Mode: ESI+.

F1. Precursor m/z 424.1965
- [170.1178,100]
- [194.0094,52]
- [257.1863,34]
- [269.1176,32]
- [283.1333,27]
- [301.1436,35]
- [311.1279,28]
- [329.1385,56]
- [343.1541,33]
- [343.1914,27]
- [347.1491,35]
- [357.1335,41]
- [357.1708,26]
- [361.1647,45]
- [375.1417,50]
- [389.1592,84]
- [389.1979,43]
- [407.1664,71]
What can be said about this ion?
Ion formula probably C21H30NO8+. Confidence 0.53. RT 426 s.
Peak assignments: 170.1178: C9H16NO2+; 283.1333: C18H19O3+; 301.1436: C18H21O4+; 311.1279: C19H19O4+; 329.1385: C19H21O5+ loss of C2H9NO3; 343.1541: C20H23O5+ loss of CH7NO3; 347.1491: C19H23O6+ loss of C2H7NO2; 357.1335: C20H21O6+ loss of CH9NO2; 361.1647: C20H25O6+ loss of CH5NO2; 389.1592: C21H25O7+ loss of H2O + NH3

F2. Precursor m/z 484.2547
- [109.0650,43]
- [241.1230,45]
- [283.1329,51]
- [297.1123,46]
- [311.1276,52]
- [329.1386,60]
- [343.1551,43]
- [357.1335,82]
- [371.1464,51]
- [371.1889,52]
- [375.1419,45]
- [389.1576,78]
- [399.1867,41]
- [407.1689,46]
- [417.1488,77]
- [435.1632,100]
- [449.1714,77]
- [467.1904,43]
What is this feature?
Composition C24H38NO9+; not identified further. RT 430 s.

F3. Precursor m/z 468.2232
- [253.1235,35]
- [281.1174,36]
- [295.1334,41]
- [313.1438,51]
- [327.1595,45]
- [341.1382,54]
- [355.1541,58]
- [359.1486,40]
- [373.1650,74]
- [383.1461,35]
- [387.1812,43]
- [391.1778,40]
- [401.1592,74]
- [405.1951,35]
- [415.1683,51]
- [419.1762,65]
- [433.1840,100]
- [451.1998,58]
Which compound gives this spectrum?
Likely formula C23H30O9 ([M+NH4]+, ion C23H34NO9+). Confidence 0.97. RT 425 s.
Peak assignments: 253.1235: C17H17O2+; 327.1595: C20H23O4+; 341.1382: C20H21O5+; 355.1541: C21H23O5+; 359.1486: C20H23O6+; 373.1650: C21H25O6+ loss of C2H9NO3; 387.1812: C22H27O6+ loss of CH7NO3; 401.1592: C22H25O7+ loss of CH9NO2

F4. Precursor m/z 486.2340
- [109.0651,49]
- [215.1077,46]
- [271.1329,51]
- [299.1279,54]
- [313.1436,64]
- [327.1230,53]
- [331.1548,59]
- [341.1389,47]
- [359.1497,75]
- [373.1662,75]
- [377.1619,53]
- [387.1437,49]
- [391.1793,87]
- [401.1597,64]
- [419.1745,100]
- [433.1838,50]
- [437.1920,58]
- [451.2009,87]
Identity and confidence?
Likely formula C23H32O10 ([M+NH4]+, ion C23H36NO10+). RT 429 s.

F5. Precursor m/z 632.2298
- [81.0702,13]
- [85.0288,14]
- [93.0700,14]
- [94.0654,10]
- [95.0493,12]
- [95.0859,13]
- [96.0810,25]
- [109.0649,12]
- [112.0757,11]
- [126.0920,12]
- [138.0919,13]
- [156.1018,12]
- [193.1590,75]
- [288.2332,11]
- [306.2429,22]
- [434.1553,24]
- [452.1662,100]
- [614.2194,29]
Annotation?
Neutral losses: H2O to 614.2194, C6H12O6 to 452.1662. By mass alone: 156.1018 C8H14NO2+, 138.0919 C8H12NO+, 126.0920 C7H12NO+, 112.0757 C6H10NO+, 109.0649 C7H9O+, 96.0810 C6H10N+, 95.0859 C7H11+, 95.0493 C6H7O+, 94.0654 C6H8N+, 93.0700 C7H9+, 85.0288 C4H5O2+, 81.0702 C6H9+. Formula candidates: C38H34NO8+ 0.30. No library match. RT 444 s.

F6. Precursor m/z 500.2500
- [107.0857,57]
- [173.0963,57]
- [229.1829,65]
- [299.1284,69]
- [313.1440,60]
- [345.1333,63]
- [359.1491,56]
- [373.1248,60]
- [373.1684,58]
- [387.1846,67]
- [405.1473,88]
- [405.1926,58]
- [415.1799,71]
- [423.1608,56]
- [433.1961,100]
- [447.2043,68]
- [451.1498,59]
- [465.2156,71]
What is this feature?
Ion formula probably C24H38NO10+. Another ion of the same compound would help confirm this. RT 427 s.

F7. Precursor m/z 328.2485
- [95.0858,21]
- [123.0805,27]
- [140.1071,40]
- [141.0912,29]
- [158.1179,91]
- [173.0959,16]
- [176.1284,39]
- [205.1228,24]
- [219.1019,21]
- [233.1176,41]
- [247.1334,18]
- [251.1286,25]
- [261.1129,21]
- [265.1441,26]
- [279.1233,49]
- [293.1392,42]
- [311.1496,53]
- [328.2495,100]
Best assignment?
Composition C18H34NO4+; not identified further. A better scan would help confirm this. RT 444 s.

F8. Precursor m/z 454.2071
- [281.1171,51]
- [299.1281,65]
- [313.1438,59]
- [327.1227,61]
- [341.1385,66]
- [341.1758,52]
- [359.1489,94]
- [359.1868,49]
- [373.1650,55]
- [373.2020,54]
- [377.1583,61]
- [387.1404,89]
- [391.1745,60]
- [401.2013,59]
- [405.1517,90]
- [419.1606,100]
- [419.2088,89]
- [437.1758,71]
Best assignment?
Likely formula C22H28O9 ([M+NH4]+, ion C22H32NO9+). Confidence 0.97. RT 426 s.
Peak assignments: 313.1438: C19H21O4+; 327.1227: C19H19O5+; 341.1385: C20H21O5+; 341.1758: C21H25O4+; 359.1489: C20H23O6+ loss of C2H9NO3; 359.1868: C21H27O5+ loss of CH5NO4; 373.1650: C21H25O6+ loss of CH7NO3; 391.1745: C21H27O7+ loss of CH5NO2

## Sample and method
Source given for the study: Ocean Environmental Samples
MS platform: Q Exactive
Study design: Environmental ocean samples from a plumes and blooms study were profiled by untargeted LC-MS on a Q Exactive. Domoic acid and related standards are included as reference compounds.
Method: Q Exactive LC-MS
Title: 220420 PlumesBlooms EnvMetabOrbi
